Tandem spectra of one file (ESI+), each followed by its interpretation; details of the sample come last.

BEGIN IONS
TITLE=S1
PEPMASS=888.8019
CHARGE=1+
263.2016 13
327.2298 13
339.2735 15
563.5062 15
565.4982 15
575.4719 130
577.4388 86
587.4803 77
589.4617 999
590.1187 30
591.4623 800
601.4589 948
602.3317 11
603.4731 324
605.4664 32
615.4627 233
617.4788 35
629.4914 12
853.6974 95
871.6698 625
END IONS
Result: Tentative composition C56H106NO6+. Much of the strong signal is not assigned to this ion. Eluted at 27.9 min.

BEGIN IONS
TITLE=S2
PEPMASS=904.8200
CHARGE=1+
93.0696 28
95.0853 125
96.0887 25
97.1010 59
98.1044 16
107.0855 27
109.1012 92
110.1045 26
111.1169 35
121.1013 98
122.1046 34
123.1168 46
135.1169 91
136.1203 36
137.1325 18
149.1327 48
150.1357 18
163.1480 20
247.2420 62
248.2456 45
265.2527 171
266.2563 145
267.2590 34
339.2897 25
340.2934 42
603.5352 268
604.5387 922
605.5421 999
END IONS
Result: Tentative composition C57H108NO6+. The selected precursor is its M+2 isotope peak. Eluted at 27.9 min.

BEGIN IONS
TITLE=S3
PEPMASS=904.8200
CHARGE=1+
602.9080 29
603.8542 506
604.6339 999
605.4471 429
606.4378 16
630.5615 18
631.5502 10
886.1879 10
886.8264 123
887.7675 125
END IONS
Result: Tentative composition C57H108NO6+. The selected precursor is its M+2 isotope peak. Eluted at 27.9 min.

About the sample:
Acquired on: LTQ Velos ETD
Run type: pooled QC
Method: LC-MS/MS lipidomics, positive mode
Data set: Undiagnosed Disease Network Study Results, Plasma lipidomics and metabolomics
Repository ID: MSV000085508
